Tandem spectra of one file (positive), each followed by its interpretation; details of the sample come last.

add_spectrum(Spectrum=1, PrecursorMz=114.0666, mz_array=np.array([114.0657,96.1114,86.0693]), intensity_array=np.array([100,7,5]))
Best ion formula, uncertain: C4H8N3O+. Another ion of the same compound would help confirm this. RT = 0.3 min

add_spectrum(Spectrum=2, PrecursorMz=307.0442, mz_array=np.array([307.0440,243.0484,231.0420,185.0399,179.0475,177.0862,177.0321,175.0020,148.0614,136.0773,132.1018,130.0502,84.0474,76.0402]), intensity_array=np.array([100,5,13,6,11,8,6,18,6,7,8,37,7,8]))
[M+K]+ of C10H12N4O5; best candidate, uncertain: Inosine, O=c1nc[nH]c2c1ncn2C1OC(CO)C(O)C1O. Another ion of the same compound would help confirm this. RT = 0.3 min.
Fragment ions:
307.0440 C10H12KN4O5+ precursor
231.0420 C9H10KN3O2+•
179.0475 C8H12KO2+
177.0321 C8H10KO2+
175.0020 C5H4KN4O+
148.0614 C5H10NO4+
130.0502 C5H8NO3+
76.0402 C2H6NO2+

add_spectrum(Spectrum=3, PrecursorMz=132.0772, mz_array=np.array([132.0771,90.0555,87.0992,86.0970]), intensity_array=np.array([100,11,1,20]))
The ion is C4H10N3O2+. RT = 0.3 min

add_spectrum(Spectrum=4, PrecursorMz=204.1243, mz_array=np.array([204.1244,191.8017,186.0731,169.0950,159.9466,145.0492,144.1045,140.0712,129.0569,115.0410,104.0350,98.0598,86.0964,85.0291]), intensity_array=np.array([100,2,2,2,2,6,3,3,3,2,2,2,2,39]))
The ion is C9H18NO4+. This scan alone may not settle the call. RT = 0.3 min.
Fragment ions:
204.1244 C9H18NO4+ precursor
145.0492 C6H9O4+ loss of C3H9N
140.0712 C7H10NO2+ loss of C2H8O2
104.0350 C3H6NO3+
98.0598 C5H8NO+
86.0964 C5H12N+
85.0291 C4H5O2+

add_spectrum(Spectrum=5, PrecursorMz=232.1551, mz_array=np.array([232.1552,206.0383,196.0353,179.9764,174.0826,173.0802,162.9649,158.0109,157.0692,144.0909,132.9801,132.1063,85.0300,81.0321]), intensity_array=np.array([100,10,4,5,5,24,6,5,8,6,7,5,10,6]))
The ion is C11H22NO4+. This scan alone may not settle the call. RT = 0.4 min

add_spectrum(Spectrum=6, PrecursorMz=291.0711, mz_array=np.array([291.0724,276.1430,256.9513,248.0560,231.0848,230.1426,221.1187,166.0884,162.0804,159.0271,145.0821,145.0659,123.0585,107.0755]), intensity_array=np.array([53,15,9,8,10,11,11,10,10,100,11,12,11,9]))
[M+Na]+ of C10H12N4O5, probably Inosine, O=c1nc[nH]c2c1ncn2C1OC(CO)C(O)C1O. Another ion of the same compound would help confirm this. RT = 0.5 min.
Fragment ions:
291.0724 C10H12N4NaO5+ precursor
162.0804 C9H10N2O+•
159.0271 C4H8NaO5+

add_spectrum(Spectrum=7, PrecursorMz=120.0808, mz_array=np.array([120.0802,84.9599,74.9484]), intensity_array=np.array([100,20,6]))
The ion is C8H10N+. This scan alone may not settle the call. RT = 1.0 min

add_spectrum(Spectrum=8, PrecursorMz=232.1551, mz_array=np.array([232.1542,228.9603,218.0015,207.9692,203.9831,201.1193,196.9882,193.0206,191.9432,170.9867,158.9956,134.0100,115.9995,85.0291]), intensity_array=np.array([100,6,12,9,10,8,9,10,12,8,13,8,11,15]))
The ion is C11H22NO4+. This scan alone may not settle the call. RT = 1.3 min

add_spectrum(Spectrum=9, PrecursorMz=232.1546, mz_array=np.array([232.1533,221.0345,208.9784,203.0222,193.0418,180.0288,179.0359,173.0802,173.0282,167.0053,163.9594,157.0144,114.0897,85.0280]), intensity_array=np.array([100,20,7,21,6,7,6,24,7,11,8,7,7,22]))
Fragments with one fitting formula: 85.0280 C4H5O2+. RT = 1.8 min

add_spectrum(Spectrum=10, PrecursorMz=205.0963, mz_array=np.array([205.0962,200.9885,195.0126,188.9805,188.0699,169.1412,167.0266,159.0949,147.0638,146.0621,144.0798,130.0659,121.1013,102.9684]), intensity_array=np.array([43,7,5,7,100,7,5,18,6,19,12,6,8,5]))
Precursor loses NH3 to 188.0699. Fragments with one fitting formula: 130.0659 C9H8N+, 121.1013 C9H13+. RT = 1.9 min

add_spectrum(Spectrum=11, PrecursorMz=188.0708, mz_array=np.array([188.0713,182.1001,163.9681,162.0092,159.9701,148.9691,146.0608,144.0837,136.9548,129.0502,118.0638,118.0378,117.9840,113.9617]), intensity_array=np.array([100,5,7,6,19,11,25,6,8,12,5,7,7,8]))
The ion is C11H10NO2+. RT = 2.1 min

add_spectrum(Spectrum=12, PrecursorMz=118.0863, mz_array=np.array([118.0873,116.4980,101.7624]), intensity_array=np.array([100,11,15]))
The ion is C5H12NO2+. This scan alone may not settle the call. RT = 2.2 min

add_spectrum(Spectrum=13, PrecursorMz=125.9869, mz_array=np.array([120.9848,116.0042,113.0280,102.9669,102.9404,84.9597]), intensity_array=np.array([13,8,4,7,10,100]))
Likely calcium adduct ion: CaC3H4NO2+. RT = 2.3 min

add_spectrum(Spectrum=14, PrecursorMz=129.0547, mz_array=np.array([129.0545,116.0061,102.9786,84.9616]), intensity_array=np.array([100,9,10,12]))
Best ion formula, uncertain: C6H9O3+. RT = 2.3 min

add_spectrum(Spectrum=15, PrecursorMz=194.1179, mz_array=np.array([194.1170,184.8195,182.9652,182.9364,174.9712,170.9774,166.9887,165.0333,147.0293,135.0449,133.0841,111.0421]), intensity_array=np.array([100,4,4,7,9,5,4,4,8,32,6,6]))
Best ion formula, uncertain: C11H16NO2+. RT = 2.7 min

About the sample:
Organism or sample type: Mus musculus
Instrument: Bruker impact HD (Q-TOF)
Preparation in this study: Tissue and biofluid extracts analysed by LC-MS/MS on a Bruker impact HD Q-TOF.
Sample: time: embryonic day 17.5; treatment: saline (vehicle control); material: colon
Title: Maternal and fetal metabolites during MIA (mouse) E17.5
Keywords: Microbiome, pregnancy, fetomaternal
